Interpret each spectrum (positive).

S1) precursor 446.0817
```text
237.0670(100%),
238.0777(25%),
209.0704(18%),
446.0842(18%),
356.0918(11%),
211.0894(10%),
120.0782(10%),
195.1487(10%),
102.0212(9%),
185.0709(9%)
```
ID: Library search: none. Candidate ion formulas, none certain: C18H21N3NaO5S2+ (88% of fragment height). tR 4.1 min.

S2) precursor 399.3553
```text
296.2936(100%) C19H38NO+,
119.0888(13%),
297.2879(12%) C18H37N2O+,
184.0724(11%),
302.2019(11%),
282.2778(11%) C18H36NO+,
213.8543(11%),
319.2189(11%),
339.2199(10%),
262.8959(10%)
```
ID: Ion C23H47N2O3+, likely [M+H]+ of C23H46N2O3; structure open. This scan alone may not settle the call. tR 6.8 min.
Possible structures for C23H46N2O3 [M+H]+ (probability): pendecamaine, CCCCCCCCCCCCCCCC(=O)NCCC[N+](C)(C)CC(=O)[O-], p=39%; something else, p=61%

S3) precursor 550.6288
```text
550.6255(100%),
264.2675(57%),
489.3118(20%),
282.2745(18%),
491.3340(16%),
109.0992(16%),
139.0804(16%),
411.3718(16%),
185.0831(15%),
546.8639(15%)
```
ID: Ion formula probably C38H80N+. Some main peaks are unassigned, so the spectrum may be mixed. tR 9.5 min.

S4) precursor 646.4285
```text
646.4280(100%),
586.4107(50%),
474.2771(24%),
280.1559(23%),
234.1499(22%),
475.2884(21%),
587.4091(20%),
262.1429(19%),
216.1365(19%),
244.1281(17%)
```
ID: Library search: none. No formula scored well. Mass differences fit C2H4O2 to 586.4107. tR 9.7 min.

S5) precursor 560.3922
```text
560.3911(100%) precursor,
500.3700(24%) C29H51NNaO4+,
236.1289(23%) C13H18NO3+,
388.2463(20%) C21H35NNaO4+,
448.2695(17%) C23H39NNaO6+,
254.1387(13%) C13H20NO4+,
163.1098(13%) C9H16NaO+,
208.1309(11%) C10H19NNaO2+,
501.3735(10%),
558.3743(10%)
```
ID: Ion C31H55NNaO6+, likely [M+Na]+ of C31H55NO6; structure open. tR 9.7 min.

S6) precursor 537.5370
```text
282.2807(100%) C18H36NO+,
283.2805(40%),
281.2963(22%) C18H37N2+,
299.3091(14%),
265.2841(13%),
300.3058(12%),
122.0991(11%),
146.9112(11%),
255.1591(10%),
212.8934(9%)
```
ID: Ion formula probably C34H69N2O2+. tR 10.2 min.
Possible structures for C34H68N2O2 [M+H]+ (probability): N-[2-(hexadecanoylamino)ethyl]hexadecanamide, CCCCCCCCCCCCCCCC(=O)NCCNC(=O)CCCCCCCCCCCCCCC, p=20%; 2-hexyl-N-[2-(2-hexyldecanoylamino)ethyl]decanamide, CCCCCCCCC(CCCCCC)C(=O)NCCNC(=O)C(CCCCCC)CCCCCCCC, p=3%; something else, p=77%

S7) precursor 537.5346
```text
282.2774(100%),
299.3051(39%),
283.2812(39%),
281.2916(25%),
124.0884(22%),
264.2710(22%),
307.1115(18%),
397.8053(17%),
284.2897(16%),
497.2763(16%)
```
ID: Ion formula probably C34H69N2O2+. This scan alone may not settle the call. Some main peaks are unassigned, so the spectrum may be mixed. tR 10.2 min.

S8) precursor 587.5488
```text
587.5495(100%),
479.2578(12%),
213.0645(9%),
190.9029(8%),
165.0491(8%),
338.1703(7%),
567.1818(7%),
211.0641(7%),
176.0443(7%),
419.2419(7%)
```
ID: Ion formula probably C36H72N2NaO2+. Another ion of the same compound would help confirm this. tR 10.2 min.

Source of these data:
Study organism: Homo sapiens
Mass spectrometer: maXis
Preparation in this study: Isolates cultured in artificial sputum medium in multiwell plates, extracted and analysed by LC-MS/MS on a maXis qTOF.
Material: culture
Medium: artificial sputum medium
Dataset: CF Strains ASM Media
